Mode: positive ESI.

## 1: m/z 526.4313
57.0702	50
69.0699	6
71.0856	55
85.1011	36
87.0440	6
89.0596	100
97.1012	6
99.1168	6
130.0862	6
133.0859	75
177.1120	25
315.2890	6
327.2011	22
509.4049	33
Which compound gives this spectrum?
Tentatively CCCCCCCCCCCCCOCCOCCOCCOCCOCCOCCOCCO or a related isomer (C27H56O8, [M+NH4]+). Class: Organooxygen compounds. Estimated probability 0.67. Elutes at 7.2 min.
Candidates for C27H56O8 [M+NH4]+, with the chance of each: CCCCCCCCCCCCCOCCOCCOCCOCCOCCOCCOCCO 0.67; CC(C)CCCCCCCCCCOCCOCCOCCOCCOCCOCCOCCO 0.04; something else 0.29
Fragment ions: 509.4049 = C27H57O8+ (loss of NH3); 327.2011 = C14H31O8+; 99.1168 = C7H15+; 97.1012 = C7H13+; 87.0440 = C4H7O2+; 85.1011 = C6H13+; 71.0856 = C5H11+; 69.0699 = C5H9+; 57.0702 = C4H9+

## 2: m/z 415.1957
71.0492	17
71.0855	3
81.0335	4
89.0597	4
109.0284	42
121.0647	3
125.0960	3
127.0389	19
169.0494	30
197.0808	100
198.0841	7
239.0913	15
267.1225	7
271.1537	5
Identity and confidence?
Ion formula probably C20H31O9+. Estimated probability 0.76. Elutes at 7.2 min.
Fragment ions: 271.1537 = C14H23O5+; 267.1225 = C14H19O5+; 239.0913 = C12H15O5+; 197.0808 = C10H13O4+; 169.0494 = C8H9O4+; 127.0389 = C6H7O3+; 109.0284 = C6H5O2+; 89.0597 = C4H9O2+; 71.0492 = C4H7O+

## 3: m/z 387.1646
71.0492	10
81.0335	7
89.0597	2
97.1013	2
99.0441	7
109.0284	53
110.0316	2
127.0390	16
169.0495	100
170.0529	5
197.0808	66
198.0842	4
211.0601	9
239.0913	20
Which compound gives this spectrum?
Ion formula probably C18H27O9+. Estimated probability 0.66. Elutes at 7.2 min.
Candidates for C18H28O10 [M+H-H2O]+, with the chance of each: CC(=O)OCC1OC(O)C(OC(=O)C(C)C)C(OC(=O)C(C)C)C1OC(C)=O (in silico) 0.04; CC(=O)OCC1OC(O)C(OC(C)=O)C(OC(=O)C(C)C)C1OC(=O)C(C)C (in silico) 0.03; CC(=O)OCC1OC(O)C(OC(=O)C(C)C)C(OC(C)=O)C1OC(=O)C(C)C (in silico) 0.03; something else 0.90
Fragment ions: 239.0913 = C12H15O5+; 211.0601 = C10H11O5+; 197.0808 = C10H13O4+; 169.0495 = C8H9O4+; 127.0390 = C6H7O3+; 109.0284 = C6H5O2+; 99.0441 = C5H7O2+; 81.0335 = C5H5O+; 71.0492 = C4H7O+

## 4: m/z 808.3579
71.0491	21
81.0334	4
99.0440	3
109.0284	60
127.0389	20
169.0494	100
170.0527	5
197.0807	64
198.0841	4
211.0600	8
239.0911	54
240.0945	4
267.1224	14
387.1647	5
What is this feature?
Ion formula probably C36H58NO19+. Another ion of the same compound would help confirm this. Estimated probability 0.78. Elutes at 7.2 min.
Fragment ions: 387.1647 = C18H27O9+; 267.1224 = C14H19O5+; 239.0911 = C12H15O5+; 211.0600 = C10H11O5+; 197.0807 = C10H13O4+; 169.0494 = C8H9O4+; 127.0389 = C6H7O3+; 109.0284 = C6H5O2+; 81.0334 = C5H5O+; 71.0491 = C4H7O+

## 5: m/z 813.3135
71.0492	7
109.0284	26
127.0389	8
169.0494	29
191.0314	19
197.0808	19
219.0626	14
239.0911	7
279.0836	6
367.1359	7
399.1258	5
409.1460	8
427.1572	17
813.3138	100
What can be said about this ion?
Ion C36H54NaO19+, likely [M+Na]+ of C36H54O19; structure open. Estimated probability 0.72. Elutes at 7.2 min.
Candidates for C36H54O19 [M+Na]+, with the chance of each: Cellulose propionate, CCC(=O)OCC1OC(OC2C(COC(=O)CC)OC(OC(=O)CC)C(OC(=O)CC)C2OC(=O)CC)C(OC(=O)CC)C(OC(=O)CC)C1OC(=O)CC 0.21; CCC1OC(OCC2OC(OCC3OC(OC(C)=O)C(OC(C)=O)C(OC(C)=O)C3OC(C)=O)C(OC(C)=O)C(OC(C)=O)C2C)C(OC(C)=O)C(C)C1C 0.04; something else 0.75
Fragment ions: 813.3138 = C36H54NaO19+ (precursor); 427.1572 = C18H28NaO10+; 409.1460 = C18H26NaO9+; 399.1258 = C16H24NaO10+; 367.1359 = C16H24NaO8+; 279.0836 = C12H16NaO6+; 239.0911 = C12H15O5+; 219.0626 = C10H12NaO4+; 197.0808 = C10H13O4+; 191.0314 = C8H8NaO4+; 169.0494 = C8H9O4+; 127.0389 = C6H7O3+; 109.0284 = C6H5O2+; 71.0492 = C4H7O+

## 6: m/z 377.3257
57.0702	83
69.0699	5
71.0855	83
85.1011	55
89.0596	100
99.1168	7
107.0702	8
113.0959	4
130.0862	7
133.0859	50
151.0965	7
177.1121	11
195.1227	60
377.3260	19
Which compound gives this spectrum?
Tentatively 2-[2-[2-(2-tridecoxyethoxy)ethoxy]ethoxy]ethanol, CCCCCCCCCCCCCOCCOCCOCCOCCO or a related isomer (C21H44O5, [M+H]+). Class: Organooxygen compounds. Estimated probability 0.58. Elutes at 7.3 min.
Candidates for C21H44O5 [M+H]+, with the chance of each: 2-[2-[2-(2-tridecoxyethoxy)ethoxy]ethoxy]ethanol, CCCCCCCCCCCCCOCCOCCOCCOCCO 0.58; something else 0.42
Fragment ions: 377.3260 = C21H45O5+ (precursor); 195.1227 = C8H19O5+; 151.0965 = C6H15O4+; 107.0702 = C4H11O3+; 99.1168 = C7H15+; 85.1011 = C6H13+; 71.0855 = C5H11+; 69.0699 = C5H9+; 57.0702 = C4H9+

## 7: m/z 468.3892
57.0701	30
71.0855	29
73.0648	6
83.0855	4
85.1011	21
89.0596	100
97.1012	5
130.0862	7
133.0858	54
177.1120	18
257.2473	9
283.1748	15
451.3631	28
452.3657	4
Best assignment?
Tentatively Hexaethylene glycol monododecyl ether, CCCCCCCCCCCCOCCOCCOCCOCCOCCOCCO or a related isomer (C24H50O7, [M+NH4]+). Class: Organooxygen compounds. Estimated probability 0.57. Elutes at 7.3 min.
Candidates for C24H50O7 [M+NH4]+, with the chance of each: Hexaethylene glycol monododecyl ether, CCCCCCCCCCCCOCCOCCOCCOCCOCCOCCO 0.57; something else 0.43
Fragment ions: 451.3631 = C24H51O7+ (loss of NH3); 283.1748 = C12H27O7+; 257.2473 = C16H33O2+; 97.1012 = C7H13+; 85.1011 = C6H13+; 73.0648 = C4H9O+; 71.0855 = C5H11+; 57.0701 = C4H9+

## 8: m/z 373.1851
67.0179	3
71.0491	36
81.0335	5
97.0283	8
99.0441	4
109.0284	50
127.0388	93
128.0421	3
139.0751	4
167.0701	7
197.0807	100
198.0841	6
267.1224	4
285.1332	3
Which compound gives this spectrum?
Ion formula probably C18H29O8+. Estimated probability 0.81. Elutes at 7.3 min.
Fragment ions: 267.1224 = C14H19O5+; 197.0807 = C10H13O4+; 167.0701 = C9H11O3+; 139.0751 = C8H11O2+; 127.0388 = C6H7O3+; 109.0284 = C6H5O2+; 97.0283 = C5H5O2+; 81.0335 = C5H5O+; 71.0491 = C4H7O+

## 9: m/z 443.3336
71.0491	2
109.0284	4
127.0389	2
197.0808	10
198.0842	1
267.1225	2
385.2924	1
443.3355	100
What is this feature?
Ion formula C23H48NaO6+; adduct and structure open. Another ion of the same compound would help confirm this. Elutes at 7.3 min.

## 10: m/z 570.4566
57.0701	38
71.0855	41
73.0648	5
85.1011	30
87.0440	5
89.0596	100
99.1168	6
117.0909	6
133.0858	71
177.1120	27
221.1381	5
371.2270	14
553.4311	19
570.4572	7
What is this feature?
Tentatively CCCCCCCCCCCCCOCCOCCOCCOCCOCCOCCOCCOCCO or a related isomer (C29H60O9, [M+NH4]+). Class: Organooxygen compounds. Estimated probability 0.52. Elutes at 7.3 min.
Candidates for C29H60O9 [M+NH4]+, with the chance of each: CCCCCCCCCCCCCOCCOCCOCCOCCOCCOCCOCCOCCO 0.41; CC(C)CCCCCCCCCCOCCOCCOCCOCCOCCOCCOCCOCCO 0.10; something else 0.49
Fragment ions: 570.4572 = C29H64NO9+ (precursor); 553.4311 = C29H61O9+ (loss of NH3); 371.2270 = C16H35O9+; 221.1381 = C10H21O5+; 177.1120 = C8H17O4+; 133.0858 = C6H13O3+; 117.0909 = C6H13O2+; 99.1168 = C7H15+; 89.0596 = C4H9O2+; 87.0440 = C4H7O2+; 85.1011 = C6H13+; 73.0648 = C4H9O+; 71.0855 = C5H11+; 57.0701 = C4H9+

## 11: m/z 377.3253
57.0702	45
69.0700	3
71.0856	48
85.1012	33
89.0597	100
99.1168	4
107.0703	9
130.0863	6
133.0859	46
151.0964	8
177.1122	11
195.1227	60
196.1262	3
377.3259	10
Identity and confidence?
Tentatively 2-[2-[2-(2-tridecoxyethoxy)ethoxy]ethoxy]ethanol, CCCCCCCCCCCCCOCCOCCOCCOCCO or a related isomer (C21H44O5, [M+H]+). Class: Organooxygen compounds. Estimated probability 0.58. Elutes at 7.4 min.
Candidates for C21H44O5 [M+H]+, with the chance of each: 2-[2-[2-(2-tridecoxyethoxy)ethoxy]ethoxy]ethanol, CCCCCCCCCCCCCOCCOCCOCCOCCO 0.58; something else 0.42
Fragment ions: 377.3259 = C21H45O5+ (precursor); 195.1227 = C8H19O5+; 151.0964 = C6H15O4+; 107.0703 = C4H11O3+; 85.1012 = C6H13+; 71.0856 = C5H11+; 57.0702 = C4H9+

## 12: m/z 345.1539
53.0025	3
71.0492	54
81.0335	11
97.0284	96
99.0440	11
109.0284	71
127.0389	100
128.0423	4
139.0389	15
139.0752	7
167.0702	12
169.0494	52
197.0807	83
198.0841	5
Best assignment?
Ion formula probably C16H25O8+. Estimated probability 0.81. Elutes at 7.5 min.
Fragment ions: 197.0807 = C10H13O4+; 169.0494 = C8H9O4+; 167.0702 = C9H11O3+; 139.0752 = C8H11O2+; 139.0389 = C7H7O3+; 127.0389 = C6H7O3+; 109.0284 = C6H5O2+; 99.0440 = C5H7O2+; 97.0284 = C5H5O2+; 81.0335 = C5H5O+; 71.0492 = C4H7O+

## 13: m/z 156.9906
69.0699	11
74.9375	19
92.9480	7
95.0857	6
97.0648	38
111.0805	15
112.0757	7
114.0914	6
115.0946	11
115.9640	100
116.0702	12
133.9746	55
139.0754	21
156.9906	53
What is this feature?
Likely inorganic or metal-containing ion. This scan alone may not settle the call. Estimated probability 0.78. Elutes at 7.5 min.

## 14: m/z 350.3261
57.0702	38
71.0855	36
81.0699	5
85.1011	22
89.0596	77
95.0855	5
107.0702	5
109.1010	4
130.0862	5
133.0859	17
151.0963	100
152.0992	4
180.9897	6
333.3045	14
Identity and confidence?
Tentatively 2-[2-(2-tridecoxyethoxy)ethoxy]ethanol, CCCCCCCCCCCCCOCCOCCOCCO or a related isomer (C19H40O4, [M+NH4]+). Class: Organooxygen compounds. Estimated probability 0.57. Elutes at 7.5 min.
Candidates for C19H40O4 [M+NH4]+, with the chance of each: 2-[2-(2-tridecoxyethoxy)ethoxy]ethanol, CCCCCCCCCCCCCOCCOCCOCCO 0.57; 2-[2-[2-(11-methyldodecoxy)ethoxy]ethoxy]ethanol, CC(C)CCCCCCCCCCOCCOCCOCCO 0.07; something else 0.36
Fragment ions: 151.0963 = C6H15O4+; 109.1010 = C8H13+; 107.0702 = C4H11O3+; 95.0855 = C7H11+; 85.1011 = C6H13+; 81.0699 = C6H9+; 71.0855 = C5H11+; 57.0702 = C4H9+

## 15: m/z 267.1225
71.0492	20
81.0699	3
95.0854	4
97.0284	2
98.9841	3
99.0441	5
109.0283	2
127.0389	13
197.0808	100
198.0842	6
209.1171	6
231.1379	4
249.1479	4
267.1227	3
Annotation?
Ion C14H19O5+, likely [M+H]+ of C14H18O5; structure open. Estimated probability 0.86. Elutes at 7.5 min.
Fragment ions: 267.1227 = C14H19O5+ (precursor); 209.1171 = C12H17O3+ (loss of C2H2O2); 197.0808 = C10H13O4+ (loss of C4H6O); 127.0389 = C6H7O3+; 99.0441 = C5H7O2+; 95.0854 = C7H11+; 71.0492 = C4H7O+

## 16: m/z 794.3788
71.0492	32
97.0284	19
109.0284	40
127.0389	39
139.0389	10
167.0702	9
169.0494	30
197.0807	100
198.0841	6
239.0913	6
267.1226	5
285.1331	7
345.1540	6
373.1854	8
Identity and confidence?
Tentatively CC(=O)OCC1OC(OC2(COC(C)=O)OC(COC(=O)C(C)C)C(OC(=O)C(C)C)C2OC(=O)C(C)C)C(O)C(OC(=O)C(C)C)C1OC(=O)C(C)C or a related isomer (C36H56O18, [M+NH4]+). Another ion of the same compound would help confirm this. Estimated probability 0.51. Elutes at 7.5 min.
Fragment ions: 373.1854 = C18H29O8+; 345.1540 = C16H25O8+; 285.1331 = C14H21O6+; 267.1226 = C14H19O5+; 239.0913 = C12H15O5+; 197.0807 = C10H13O4+; 169.0494 = C8H9O4+; 167.0702 = C9H11O3+; 139.0389 = C7H7O3+; 127.0389 = C6H7O3+; 109.0284 = C6H5O2+; 97.0284 = C5H5O2+; 71.0492 = C4H7O+

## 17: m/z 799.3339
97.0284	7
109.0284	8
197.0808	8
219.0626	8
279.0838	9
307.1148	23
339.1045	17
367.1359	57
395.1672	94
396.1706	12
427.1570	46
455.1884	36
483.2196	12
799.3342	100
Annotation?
Tentatively CC(=O)OCC1OC(OC2(COC(C)=O)OC(COC(=O)C(C)C)C(OC(=O)C(C)C)C2OC(=O)C(C)C)C(O)C(OC(=O)C(C)C)C1OC(=O)C(C)C or a related isomer (C36H56O18, [M+Na]+). Class: Organooxygen compounds. Estimated probability 0.51. Elutes at 7.5 min.
Fragment ions: 799.3342 = C36H56NaO18+ (precursor); 483.2196 = C22H36NaO10+; 455.1884 = C20H32NaO10+; 427.1570 = C18H28NaO10+; 395.1672 = C18H28NaO8+; 367.1359 = C16H24NaO8+; 339.1045 = C14H20NaO8+; 307.1148 = C14H20NaO6+; 279.0838 = C12H16NaO6+; 219.0626 = C10H12NaO4+; 197.0808 = C10H13O4+; 109.0284 = C6H5O2+; 97.0284 = C5H5O2+

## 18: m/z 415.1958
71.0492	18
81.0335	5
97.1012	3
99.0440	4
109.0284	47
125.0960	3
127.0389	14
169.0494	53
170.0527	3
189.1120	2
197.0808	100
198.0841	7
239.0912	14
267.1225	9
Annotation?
Ion formula probably C20H31O9+. Estimated probability 0.76. Elutes at 7.5 min.
Fragment ions: 267.1225 = C14H19O5+; 239.0912 = C12H15O5+; 197.0808 = C10H13O4+; 169.0494 = C8H9O4+; 127.0389 = C6H7O3+; 109.0284 = C6H5O2+; 81.0335 = C5H5O+; 71.0492 = C4H7O+

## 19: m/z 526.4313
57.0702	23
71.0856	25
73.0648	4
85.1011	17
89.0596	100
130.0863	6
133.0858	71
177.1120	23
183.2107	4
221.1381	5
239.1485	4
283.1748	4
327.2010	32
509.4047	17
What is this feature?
Tentatively CCCCCCCCCCCCCOCCOCCOCCOCCOCCOCCOCCO or a related isomer (C27H56O8, [M+NH4]+). Class: Organooxygen compounds. Estimated probability 0.68. Elutes at 7.5 min.
Candidates for C27H56O8 [M+NH4]+, with the chance of each: CCCCCCCCCCCCCOCCOCCOCCOCCOCCOCCOCCO 0.68; CC(C)CCCCCCCCCCOCCOCCOCCOCCOCCOCCOCCO 0.04; something else 0.28
Fragment ions: 509.4047 = C27H57O8+ (loss of NH3); 327.2010 = C14H31O8+; 239.1485 = C10H23O6+; 183.2107 = C13H27+; 85.1011 = C6H13+; 71.0856 = C5H11+; 57.0702 = C4H9+

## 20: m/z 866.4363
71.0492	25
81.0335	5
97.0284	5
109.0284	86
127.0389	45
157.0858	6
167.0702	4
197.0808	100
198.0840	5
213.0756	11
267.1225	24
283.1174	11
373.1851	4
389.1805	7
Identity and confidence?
Ion C40H68NO19+, likely [M+NH4]+ of C40H64O19; structure open. Another ion of the same compound would help confirm this. Estimated probability 0.89. Elutes at 7.6 min.
Fragment ions: 389.1805 = C18H29O9+; 283.1174 = C14H19O6+; 267.1225 = C14H19O5+; 213.0756 = C10H13O5+; 197.0808 = C10H13O4+; 167.0702 = C9H11O3+; 157.0858 = C8H13O3+; 127.0389 = C6H7O3+; 109.0284 = C6H5O2+; 97.0284 = C5H5O2+; 81.0335 = C5H5O+; 71.0492 = C4H7O+

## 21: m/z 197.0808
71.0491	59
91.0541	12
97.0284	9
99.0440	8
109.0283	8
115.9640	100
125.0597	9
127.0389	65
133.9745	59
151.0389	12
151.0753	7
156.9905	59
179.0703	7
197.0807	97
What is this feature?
Ion formula C10H13O4+; adduct and structure open. May be an in-source fragment. Elutes at 7.6 min.

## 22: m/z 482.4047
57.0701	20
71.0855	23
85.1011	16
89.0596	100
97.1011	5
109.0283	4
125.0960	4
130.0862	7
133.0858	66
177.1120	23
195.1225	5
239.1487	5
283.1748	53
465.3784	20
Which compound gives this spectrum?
Ion C25H56NO7+, likely [M+NH4]+ of C25H52O7; structure open. Estimated probability 0.83. Elutes at 7.6 min.
Candidates for C25H52O7 [M+NH4]+, with the chance of each: CCCCCCCCCCCCCOCCOCCOCCOCCOCCOCCO 0.13; CCCCCCCCCCCC(C)OCCOCCOCCOCCOCCOCCO (in silico) 0.07; something else 0.80
Fragment ions: 465.3784 = C25H53O7+ (loss of NH3); 283.1748 = C12H27O7+; 239.1487 = C10H23O6+; 195.1225 = C8H19O5+; 97.1011 = C7H13+; 85.1011 = C6H13+; 71.0855 = C5H11+; 57.0701 = C4H9+

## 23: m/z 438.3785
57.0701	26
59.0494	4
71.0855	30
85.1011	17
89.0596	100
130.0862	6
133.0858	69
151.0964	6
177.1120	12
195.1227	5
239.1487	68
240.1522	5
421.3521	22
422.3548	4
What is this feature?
Ion C23H52NO6+, likely [M+NH4]+ of C23H48O6; structure open. Class: Organooxygen compounds. Estimated probability 0.89. Elutes at 7.6 min.
Candidates for C23H48O6 [M+NH4]+, with the chance of each: 2-[2-[2-[2-(2-tridecoxyethoxy)ethoxy]ethoxy]ethoxy]ethanol, CCCCCCCCCCCCCOCCOCCOCCOCCOCCO 0.30; CCCCCCCCCCCC(C)OCCOCCOCCOCCOCCO (in silico) 0.07; something else 0.63
Fragment ions: 421.3521 = C23H49O6+ (loss of NH3); 239.1487 = C10H23O6+; 195.1227 = C8H19O5+; 151.0964 = C6H15O4+; 85.1011 = C6H13+; 71.0855 = C5H11+; 59.0494 = C3H7O+; 57.0701 = C4H9+

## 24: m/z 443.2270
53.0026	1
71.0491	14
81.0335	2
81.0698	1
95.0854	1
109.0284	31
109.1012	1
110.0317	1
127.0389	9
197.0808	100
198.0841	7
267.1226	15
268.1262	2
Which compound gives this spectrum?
By mass alone: 127.0389 C6H7O3+, 109.0284 C6H5O2+, 71.0491 C4H7O+. Elutes at 7.6 min.

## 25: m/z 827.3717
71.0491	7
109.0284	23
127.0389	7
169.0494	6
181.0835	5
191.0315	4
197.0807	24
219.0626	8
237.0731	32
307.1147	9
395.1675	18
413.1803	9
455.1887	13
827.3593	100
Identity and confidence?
By mass alone: 169.0494 C8H9O4+, 127.0389 C6H7O3+, 109.0284 C6H5O2+, 71.0491 C4H7O+. Elutes at 7.6 min.

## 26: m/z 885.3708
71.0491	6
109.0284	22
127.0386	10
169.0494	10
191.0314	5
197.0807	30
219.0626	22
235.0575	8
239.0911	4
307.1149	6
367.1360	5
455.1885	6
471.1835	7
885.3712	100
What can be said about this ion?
Ion C40H62NaO20+, likely [M+Na]+ of C40H62O20; structure open. Estimated probability 0.90. Elutes at 7.6 min.
Fragment ions: 885.3712 = C40H62NaO20+ (precursor); 471.1835 = C20H32NaO11+; 455.1885 = C20H32NaO10+; 367.1360 = C16H24NaO8+; 307.1149 = C14H20NaO6+; 239.0911 = C12H15O5+; 235.0575 = C10H12NaO5+; 219.0626 = C10H12NaO4+; 197.0807 = C10H13O4+; 191.0314 = C8H8NaO4+; 169.0494 = C8H9O4+; 127.0386 = C6H7O3+; 109.0284 = C6H5O2+; 71.0491 = C4H7O+

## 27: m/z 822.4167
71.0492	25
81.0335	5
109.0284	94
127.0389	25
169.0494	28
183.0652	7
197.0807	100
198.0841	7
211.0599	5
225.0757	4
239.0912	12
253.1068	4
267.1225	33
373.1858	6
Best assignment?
By mass alone: 169.0494 C8H9O4+, 127.0389 C6H7O3+, 109.0284 C6H5O2+, 81.0335 C5H5O+, 71.0492 C4H7O+. Elutes at 7.6 min.

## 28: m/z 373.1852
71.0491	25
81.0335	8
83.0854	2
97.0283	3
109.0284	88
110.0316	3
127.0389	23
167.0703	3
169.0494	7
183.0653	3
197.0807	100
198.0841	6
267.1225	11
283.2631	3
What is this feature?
Ion formula probably C18H29O8+. Estimated probability 0.81. Elutes at 7.7 min.
Fragment ions: 267.1225 = C14H19O5+; 197.0807 = C10H13O4+; 169.0494 = C8H9O4+; 127.0389 = C6H7O3+; 109.0284 = C6H5O2+; 81.0335 = C5H5O+; 71.0491 = C4H7O+

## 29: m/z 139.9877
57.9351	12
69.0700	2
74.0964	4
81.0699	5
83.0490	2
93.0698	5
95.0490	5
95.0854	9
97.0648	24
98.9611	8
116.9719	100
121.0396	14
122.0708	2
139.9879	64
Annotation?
Likely inorganic or metal-containing ion. This scan alone may not settle the call. Estimated probability 0.78. Elutes at 7.7 min.

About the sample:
Source given for the study: built environment
Mass spectrometer: Q Exactive
Study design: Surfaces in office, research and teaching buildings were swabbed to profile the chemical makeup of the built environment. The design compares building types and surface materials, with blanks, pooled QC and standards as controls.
Material: metal surface swab
Method: C18 positive ESI Q Exactive Plus
Setting: office building
Surface location: flag
Extract: 50% ethanol
Data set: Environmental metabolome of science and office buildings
